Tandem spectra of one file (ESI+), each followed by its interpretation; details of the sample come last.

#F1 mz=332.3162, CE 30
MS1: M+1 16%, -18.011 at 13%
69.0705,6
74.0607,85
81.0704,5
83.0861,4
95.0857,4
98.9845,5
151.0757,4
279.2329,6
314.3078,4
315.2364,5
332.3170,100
Ion C19H42NO3+, likely [M+H]+ of C19H41NO3; structure open. Confidence 0.90. Eluted at 768 s.
Fragment ions: 332.3170 precursor | 95.0857 C7H11+ | 83.0861 C6H11+ | 81.0704 C6H9+ | 74.0607 C3H8NO+ | 69.0705 C5H9+

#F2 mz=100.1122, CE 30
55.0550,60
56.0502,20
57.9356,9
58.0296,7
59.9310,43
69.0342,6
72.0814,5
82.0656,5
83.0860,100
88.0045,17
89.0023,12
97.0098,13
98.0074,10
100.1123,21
Likely Cyclohexylamine, NC1CCCCC1 (C6H13N, [M+H]+). Class: Organonitrogen compounds. This scan alone may not settle the call. Confidence 0.78. The spectrum may be mixed. Eluted at 775 s.
Ranked candidates for C6H13N [M+H]+: Cyclohexylamine, NC1CCCCC1, p=0.78 | other, p=0.22
Fragment ions: 100.1123 precursor | 83.0860 C6H11+ loss of NH3 | 72.0814 C4H10N+ loss of C2H4 | 56.0502 C3H6N+ loss of C3H8 | 55.0550 C4H7+ loss of C2H7N

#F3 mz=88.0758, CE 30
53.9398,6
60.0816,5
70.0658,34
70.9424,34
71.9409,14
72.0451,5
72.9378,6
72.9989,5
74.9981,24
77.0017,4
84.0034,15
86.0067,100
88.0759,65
The ion is C4H10NO+. Possibly formed in the source. Much of the strong signal is not assigned to this ion. Eluted at 777 s.

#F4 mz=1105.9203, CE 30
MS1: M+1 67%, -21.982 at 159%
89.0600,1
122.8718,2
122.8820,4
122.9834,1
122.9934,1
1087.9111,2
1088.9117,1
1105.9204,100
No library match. No confident formula. Neutral losses: H2O to 1087.9111. Low-mass fragments fit 89.0600 C4H9O2+. Eluted at 783 s.

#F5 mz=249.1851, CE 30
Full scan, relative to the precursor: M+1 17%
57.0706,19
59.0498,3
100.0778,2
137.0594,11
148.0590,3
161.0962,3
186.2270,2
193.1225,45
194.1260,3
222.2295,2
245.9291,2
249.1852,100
Likely 3',5'-Bis(tert-butyl)-4'-hydroxyacetophenone, CC(=O)c1cc(C(C)(C)C)c(O)c(C(C)(C)C)c1 (C16H24O2, [M+H]+). Confidence 0.75. Eluted at 811 s.
Ranked candidates for C16H24O2 [M+H]+: 3',5'-Bis(tert-butyl)-4'-hydroxyacetophenone, CC(=O)c1cc(C(C)(C)C)c(O)c(C(C)(C)C)c1, p=0.75 | 1-(3,5-ditert-butyl-2-hydroxyphenyl)ethanone, CC(=O)c1cc(C(C)(C)C)cc(C(C)(C)C)c1O, p=0.03 | 7-tert-butyl-2,2,8-trimethyl-3,4-dihydrochromen-6-ol, Cc1c2c(cc(O)c1C(C)(C)C)CCC(C)(C)O2, p=0.03 | other, p=0.19
Fragment ions: 249.1852 precursor | 193.1225 C12H17O2+ from *c1cc(C(C)=O)cc(C(C)(C)C)c1O | 161.0962 C11H13O+ loss of C5H12O | 137.0594 C8H9O2+ loss of C8H16 | 59.0498 C3H7O+ loss of C13H18O | 57.0706 C4H9+ from *C(C)(C)C

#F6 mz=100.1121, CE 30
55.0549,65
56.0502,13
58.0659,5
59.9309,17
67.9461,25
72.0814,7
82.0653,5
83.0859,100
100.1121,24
Ion C6H14N+, likely [M+H]+ of C6H13N; structure open. Class: Organonitrogen compounds. Confidence 0.84. The spectrum may be mixed. Eluted at 823 s.
Ranked candidates for C6H13N [M+H]+: Cyclohexylamine, NC1CCCCC1, p=0.12 | 2,2,3,3-tetramethylaziridine, CC1(C)NC1(C)C, p=0.04 | other, p=0.84
Fragment ions: 100.1121 precursor | 83.0859 C6H11+ loss of NH3 | 72.0814 C4H10N+ loss of C2H4 | 58.0659 C3H8N+ loss of C3H6 | 56.0502 C3H6N+ loss of C3H8 | 55.0549 C4H7+ loss of C2H7N

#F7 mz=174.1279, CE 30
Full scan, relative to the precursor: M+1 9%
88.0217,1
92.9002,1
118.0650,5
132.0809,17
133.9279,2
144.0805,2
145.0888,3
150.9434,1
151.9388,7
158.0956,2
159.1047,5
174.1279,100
[M+H]+ of C12H15N; a weak lead is 2,2,4-Trimethyl-1,2-dihydroquinoline, CC1=CC(C)(C)Nc2ccccc21 or something close to it. Class: Quinolines and derivatives. Confidence 0.61. Eluted at 824 s.
Ranked candidates for C12H15N [M+H]+: 2,2,4-Trimethyl-1,2-dihydroquinoline, CC1=CC(C)(C)Nc2ccccc21, p=0.41 | other, p=0.59
Fragment ions: 174.1279 precursor | 159.1047 C11H13N+• | 158.0956 C11H12N+ loss of CH4 | 145.0888 C10H11N+• | 144.0805 C10H10N+ loss of C2H6 | 132.0809 C9H10N+ loss of C3H6 | 118.0650 C8H8N+ loss of C4H8

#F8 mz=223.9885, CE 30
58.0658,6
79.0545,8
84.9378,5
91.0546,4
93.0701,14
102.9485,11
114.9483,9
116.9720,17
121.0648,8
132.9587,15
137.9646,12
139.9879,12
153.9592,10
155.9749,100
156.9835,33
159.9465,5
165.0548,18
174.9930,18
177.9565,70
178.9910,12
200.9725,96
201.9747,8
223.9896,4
Likely inorganic or metal-containing ion. Confidence 0.80. Eluted at 824 s.

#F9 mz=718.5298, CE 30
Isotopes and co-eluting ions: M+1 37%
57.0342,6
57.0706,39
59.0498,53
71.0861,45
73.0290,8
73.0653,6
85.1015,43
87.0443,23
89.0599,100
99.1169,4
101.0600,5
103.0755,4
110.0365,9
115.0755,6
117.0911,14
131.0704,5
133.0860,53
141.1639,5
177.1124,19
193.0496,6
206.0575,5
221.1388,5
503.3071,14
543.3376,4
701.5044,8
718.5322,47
Ion formula probably C35H76NO13+. Confidence 0.50. Eluted at 834 s.
Fragment ions: 718.5322 precursor | 701.5044 C35H73O13+ loss of NH3 | 503.3071 C22H47O12+ | 221.1388 C10H21O5+ | 193.0496 C10H9O4+ | 177.1124 C8H17O4+ | 141.1639 C10H21+ | 133.0860 C6H13O3+ | 131.0704 C6H11O3+ | 117.0911 C6H13O2+ | 115.0755 C6H11O2+ | 103.0755 C5H11O2+ | 101.0600 C5H9O2+ | 99.1169 C7H15+ | 89.0599 C4H9O2+ | 87.0443 C4H7O2+ | 85.1015 C6H13+ | 73.0653 C4H9O+ | 73.0290 C3H5O2+ | 71.0861 C5H11+ | 59.0498 C3H7O+ | 57.0706 C4H9+ | 57.0342 C3H5O+

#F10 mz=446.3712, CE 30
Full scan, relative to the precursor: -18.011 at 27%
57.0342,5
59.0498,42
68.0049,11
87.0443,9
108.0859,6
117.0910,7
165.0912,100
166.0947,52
Ion C29H49O3+, likely [M+H]+ of C29H48O3; structure open. Class: Prenol lipids. The selected precursor is its M+1 isotope peak. Confidence 0.85. Eluted at 854 s.

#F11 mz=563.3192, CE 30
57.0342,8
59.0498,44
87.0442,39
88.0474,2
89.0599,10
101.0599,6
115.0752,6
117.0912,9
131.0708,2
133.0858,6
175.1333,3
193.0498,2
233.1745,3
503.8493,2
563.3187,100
Ion formula probably C27H43N6O7+. The call may need more than this one scan. Confidence 0.56. The spectrum may be mixed. Eluted at 870 s.
Fragment ions: 563.3187 precursor | 233.1745 C12H25O4+ | 193.0498 C10H9O4+ | 175.1333 C9H19O3+ | 131.0708 C6H11O3+ | 117.0912 C6H13O2+ | 115.0752 C6H11O2+ | 101.0599 C5H9O2+ | 87.0442 C4H7O2+ | 59.0498 C3H7O+ | 57.0342 C3H5O+

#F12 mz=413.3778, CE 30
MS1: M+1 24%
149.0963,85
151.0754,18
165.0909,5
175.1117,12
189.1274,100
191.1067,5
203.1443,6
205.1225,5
[M+H-H2O]+ of C29H50O2; a weak lead is alpha-Tocopherol, Cc1c(C)c2c(c(C)c1O)CCC(C)(CCCC(C)CCCC(C)CCCC(C)C)O2 or something close to it. Class: Prenol lipids. Confidence 0.61. Eluted at 889 s.
Ranked candidates: alpha-Tocopherol, Cc1c(C)c2c(c(C)c1O)CCC(C)(CCCC(C)CCCC(C)CCCC(C)C)O2 as [M+H-H2O]+, p=0.61 | 2,5,7,8-tetramethyl-2-(4,8,12-trimethyltridecyl)chromene, Cc1cc(C)c2c(c1C)OC(C)(CCCC(C)CCCC(C)CCCC(C)C)C=C2 as [M+H]+ (in silico), p=0.04 | 2-hexadecyl-2,5,7,8-tetramethyl-3,4-dihydrochromen-6-ol, CCCCCCCCCCCCCCCCC1(C)CCc2c(C)c(O)c(C)c(C)c2O1 as [M+H-H2O]+, p=0.03 | Cc1cc(C)c2c(c1C)OC(C)(CCCC(C)CCCC(C)CCCC(C)C)C(O)C2 as [M+H-H2O]+, p=0.03 | Cc1c(C)c2c(c(C)c1O)CC(C)(CCCC(C)CCCC(C)CCCC(C)C)OC2 as [M+H-H2O]+, p=0.03 | other, p=0.26
Fragment ions: 189.1274 C13H17O+ | 175.1117 C12H15O+ | 149.0963 C10H13O+

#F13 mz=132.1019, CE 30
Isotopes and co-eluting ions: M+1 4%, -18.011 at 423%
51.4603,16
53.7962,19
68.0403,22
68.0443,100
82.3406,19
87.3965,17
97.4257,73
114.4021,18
Ion formula probably C6H14NO2+. This ion alone may not settle the call. Much of the strong signal is not assigned to this ion. Eluted at 889 s.

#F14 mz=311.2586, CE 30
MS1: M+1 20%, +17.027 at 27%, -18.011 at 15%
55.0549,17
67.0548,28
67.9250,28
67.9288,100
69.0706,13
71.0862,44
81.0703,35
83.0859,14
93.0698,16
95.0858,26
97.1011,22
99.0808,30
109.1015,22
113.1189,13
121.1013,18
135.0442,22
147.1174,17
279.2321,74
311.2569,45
The ion is C19H35O3+. Class: Fatty Acyls. Confidence 0.99. Eluted at 890 s.
Ranked candidates for C19H34O3 [M+H]+: S-Methoprene, COC(C)(C)CCCC(C)CC=CC(C)=CC(=O)OC(C)C, p=0.06 | other, p=0.94
Fragment ions: 311.2569 precursor | 279.2321 C18H31O2+ loss of CH4O | 147.1174 C11H15+ loss of C8H20O3 | 121.1013 C9H13+ loss of C10H22O3 | 109.1015 C8H13+ | 99.0808 C6H11O+ | 97.1011 C7H13+ | 95.0858 C7H11+ | 93.0698 C7H9+ | 83.0859 C6H11+ | 81.0703 C6H9+ | 71.0862 C5H11+ | 69.0706 C5H9+ | 67.0548 C5H7+ | 55.0549 C4H7+

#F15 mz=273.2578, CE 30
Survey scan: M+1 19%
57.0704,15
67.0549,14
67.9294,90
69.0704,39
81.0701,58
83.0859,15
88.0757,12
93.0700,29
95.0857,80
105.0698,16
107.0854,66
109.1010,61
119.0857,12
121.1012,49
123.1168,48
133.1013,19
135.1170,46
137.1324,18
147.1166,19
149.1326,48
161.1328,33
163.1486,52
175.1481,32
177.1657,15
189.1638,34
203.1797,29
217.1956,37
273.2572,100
The ion is C20H33+. Confidence 1.00. Eluted at 904 s.
Fragment ions: 273.2572 precursor | 217.1956 C16H25+ loss of C4H8 | 203.1797 C15H23+ loss of C5H10 | 189.1638 C14H21+ loss of C6H12 | 175.1481 C13H19+ loss of C7H14 | 163.1486 C12H19+ loss of C8H14 | 161.1328 C12H17+ loss of C8H16 | 149.1326 C11H17+ loss of C9H16 | 147.1166 C11H15+ loss of C9H18 | 137.1324 C10H17+ loss of C10H16 | 135.1170 C10H15+ loss of C10H18 | 133.1013 C10H13+ loss of C10H20 | 123.1168 C9H15+ loss of C11H18 | 121.1012 C9H13+ loss of C11H20 | 119.0857 C9H11+ loss of C11H22 | 109.1010 C8H13+ loss of C12H20 | 107.0854 C8H11+ loss of C12H22 | 105.0698 C8H9+ loss of C12H24 | 95.0857 C7H11+ loss of C13H22 | 93.0700 C7H9+ loss of C13H24 | 83.0859 C6H11+ loss of C14H22 | 81.0701 C6H9+ loss of C14H24 | 69.0704 C5H9+ | 67.0549 C5H7+ | 57.0704 C4H9+

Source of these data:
MS platform: Thermo Scientific Q Exactive Plus
